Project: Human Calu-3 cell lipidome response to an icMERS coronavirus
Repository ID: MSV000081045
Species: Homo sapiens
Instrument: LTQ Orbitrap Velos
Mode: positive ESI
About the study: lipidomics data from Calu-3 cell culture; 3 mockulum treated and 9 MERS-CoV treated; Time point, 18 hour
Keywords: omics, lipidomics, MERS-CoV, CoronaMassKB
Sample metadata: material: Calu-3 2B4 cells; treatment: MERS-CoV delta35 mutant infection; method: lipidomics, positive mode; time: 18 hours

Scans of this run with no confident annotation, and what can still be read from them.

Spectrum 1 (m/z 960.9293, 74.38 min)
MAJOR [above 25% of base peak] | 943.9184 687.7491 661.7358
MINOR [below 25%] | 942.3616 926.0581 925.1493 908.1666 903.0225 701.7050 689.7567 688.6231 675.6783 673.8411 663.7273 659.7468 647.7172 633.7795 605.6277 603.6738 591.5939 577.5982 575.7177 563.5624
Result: Ion formula probably C62H122NO5+. A better scan would help confirm this.

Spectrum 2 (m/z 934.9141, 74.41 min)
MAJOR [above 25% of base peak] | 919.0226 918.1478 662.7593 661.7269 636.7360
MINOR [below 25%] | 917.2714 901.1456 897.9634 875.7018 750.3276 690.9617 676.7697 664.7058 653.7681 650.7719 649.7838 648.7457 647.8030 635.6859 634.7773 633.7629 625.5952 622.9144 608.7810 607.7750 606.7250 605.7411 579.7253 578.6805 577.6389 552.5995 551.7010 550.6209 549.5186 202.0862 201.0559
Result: Ion formula probably C60H120NO5+. A better scan would help confirm this.

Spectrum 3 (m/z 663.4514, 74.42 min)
MAJOR [above 25% of base peak] | 607.3915 [C38H56O4P+ loss of C4H8] 551.3283 [C34H48O4P+] 495.2652 [C30H40O4P+] 356.3886 338.3781 111.1167 [C8H15+] 97.1009 [C7H13+]
MINOR [below 25%] | 663.4576 [C42H64O4P+ (precursor)] 644.7116 592.9792 496.7054 357.3916 354.3737 339.3820 302.3144 239.2365 [C16H31O+] 151.1487 [C11H19+] 137.1326 [C10H17+] 135.1177 [C10H15+] 125.1325 [C9H17+] 123.8630 123.1167 [C9H15+] 121.1016 120.0012 112.1205 109.1012 [C8H13+] 98.1043 96.0886 95.0855 [C7H11+]
Result: [M+H]+ of C42H63O4P; best candidate, uncertain: Tris(2,4-di-tert-butylphenyl)phosphate, CC(C)(C)c1ccc(OP(=O)(Oc2ccc(C(C)(C)C)cc2C(C)(C)C)Oc2ccc(C(C)(C)C)cc2C(C)(C)C)c(C(C)(C)C)c1. Confidence 0.60.
Ranked candidates for C42H63O4P [M+H]+: 60% Tris(2,4-di-tert-butylphenyl)phosphate, CC(C)(C)c1ccc(OP(=O)(Oc2ccc(C(C)(C)C)cc2C(C)(C)C)Oc2ccc(C(C)(C)C)cc2C(C)(C)C)c(C(C)(C)C)c1 | 40% other

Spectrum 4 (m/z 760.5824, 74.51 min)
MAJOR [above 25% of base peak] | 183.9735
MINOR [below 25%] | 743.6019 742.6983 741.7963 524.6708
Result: Ion formula C42H83NO8P+; adduct and structure open. A better scan would help confirm this. Some main peaks are unassigned, so the spectrum may be mixed.

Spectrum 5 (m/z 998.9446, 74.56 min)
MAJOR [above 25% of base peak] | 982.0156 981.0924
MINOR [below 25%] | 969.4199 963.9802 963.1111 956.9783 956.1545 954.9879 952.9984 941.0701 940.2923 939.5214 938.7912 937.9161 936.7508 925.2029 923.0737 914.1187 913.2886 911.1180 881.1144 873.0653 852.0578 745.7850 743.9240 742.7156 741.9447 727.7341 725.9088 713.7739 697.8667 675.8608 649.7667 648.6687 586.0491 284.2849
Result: Ion formula probably C65H124NO5+. A better scan would help confirm this.

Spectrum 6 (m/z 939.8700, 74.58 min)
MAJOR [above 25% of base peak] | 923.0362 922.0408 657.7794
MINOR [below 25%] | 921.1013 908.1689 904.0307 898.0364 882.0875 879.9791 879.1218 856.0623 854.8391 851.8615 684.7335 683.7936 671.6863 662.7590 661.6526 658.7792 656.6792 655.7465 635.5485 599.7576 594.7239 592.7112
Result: Ion formula probably C60H116NaO5+. This ion alone may not settle the call.

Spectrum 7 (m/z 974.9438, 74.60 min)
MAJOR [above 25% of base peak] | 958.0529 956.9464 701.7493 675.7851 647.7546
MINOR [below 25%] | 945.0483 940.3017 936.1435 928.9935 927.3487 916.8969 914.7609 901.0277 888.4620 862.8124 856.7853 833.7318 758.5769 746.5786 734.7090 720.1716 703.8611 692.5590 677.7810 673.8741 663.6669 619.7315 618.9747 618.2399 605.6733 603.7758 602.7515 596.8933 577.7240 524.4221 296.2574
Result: Ion formula probably C63H124NO5+.

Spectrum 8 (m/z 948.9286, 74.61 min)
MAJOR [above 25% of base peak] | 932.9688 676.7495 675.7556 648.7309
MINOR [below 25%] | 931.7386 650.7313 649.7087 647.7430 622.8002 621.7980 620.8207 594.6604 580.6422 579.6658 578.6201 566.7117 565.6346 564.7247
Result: Ion formula probably C61H122NO5+.

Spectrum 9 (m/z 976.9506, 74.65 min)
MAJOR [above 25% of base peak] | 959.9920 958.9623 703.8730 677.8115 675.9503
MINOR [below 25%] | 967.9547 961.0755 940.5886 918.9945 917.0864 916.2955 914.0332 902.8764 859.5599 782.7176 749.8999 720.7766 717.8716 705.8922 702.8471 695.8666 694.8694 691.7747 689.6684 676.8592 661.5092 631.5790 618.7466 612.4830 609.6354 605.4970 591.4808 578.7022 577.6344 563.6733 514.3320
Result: Ion formula probably C63H124NO5+. The selected precursor is its M+2 isotope peak.

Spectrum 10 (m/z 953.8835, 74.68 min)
MAJOR [above 25% of base peak] | 953.8864 [C61H118NaO5+ (precursor)]
MINOR [below 25%] | 697.6476 [C45H86NaO3+] 676.6699 675.6651 671.6325 669.6163 [C43H82NaO3+] 650.6541 649.6497 [C43H85O3+] 647.6342 97.1010 [C7H13+]
Result: Ion formula probably C61H118NaO5+. Confidence 0.50.

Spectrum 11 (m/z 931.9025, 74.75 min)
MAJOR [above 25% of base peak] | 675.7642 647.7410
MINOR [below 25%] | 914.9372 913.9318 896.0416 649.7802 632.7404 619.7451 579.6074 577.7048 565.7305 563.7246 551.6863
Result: Ion formula probably C61H119O5+. A better scan would help confirm this.

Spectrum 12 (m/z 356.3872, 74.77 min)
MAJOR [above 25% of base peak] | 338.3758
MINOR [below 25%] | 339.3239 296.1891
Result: Ion formula probably C23H50NO+. This spectrum alone may not be enough to confirm it.

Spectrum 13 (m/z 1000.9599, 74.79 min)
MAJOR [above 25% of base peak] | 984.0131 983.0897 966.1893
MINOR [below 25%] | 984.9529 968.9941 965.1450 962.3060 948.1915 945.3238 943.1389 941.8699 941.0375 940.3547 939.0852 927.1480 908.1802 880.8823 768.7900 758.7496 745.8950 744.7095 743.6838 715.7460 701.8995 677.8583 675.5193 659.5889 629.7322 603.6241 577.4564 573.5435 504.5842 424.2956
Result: Ion formula probably C65H126NO5+. A better scan would help confirm this.

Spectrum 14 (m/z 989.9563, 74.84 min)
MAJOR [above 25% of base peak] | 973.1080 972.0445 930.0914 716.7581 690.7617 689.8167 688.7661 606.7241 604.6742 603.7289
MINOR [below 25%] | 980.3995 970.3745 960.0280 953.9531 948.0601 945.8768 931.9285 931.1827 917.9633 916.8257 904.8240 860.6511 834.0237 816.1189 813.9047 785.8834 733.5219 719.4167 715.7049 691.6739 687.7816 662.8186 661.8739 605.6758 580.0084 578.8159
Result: Ion formula probably C63H125N2O5+. This ion alone may not settle the call.

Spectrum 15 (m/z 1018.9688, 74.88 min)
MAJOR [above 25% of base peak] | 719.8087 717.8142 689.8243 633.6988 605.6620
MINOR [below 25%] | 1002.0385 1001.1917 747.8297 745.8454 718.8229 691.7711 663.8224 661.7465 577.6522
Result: Ion formula probably C65H128NO6+.

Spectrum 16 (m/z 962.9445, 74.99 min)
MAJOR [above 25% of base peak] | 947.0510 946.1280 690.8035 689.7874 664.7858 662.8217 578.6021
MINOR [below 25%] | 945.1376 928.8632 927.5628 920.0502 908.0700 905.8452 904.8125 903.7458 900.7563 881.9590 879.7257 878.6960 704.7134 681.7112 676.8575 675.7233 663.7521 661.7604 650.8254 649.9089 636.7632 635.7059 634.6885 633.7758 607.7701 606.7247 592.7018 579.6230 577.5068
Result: Ion formula probably C62H124NO5+. A better scan would help confirm this.
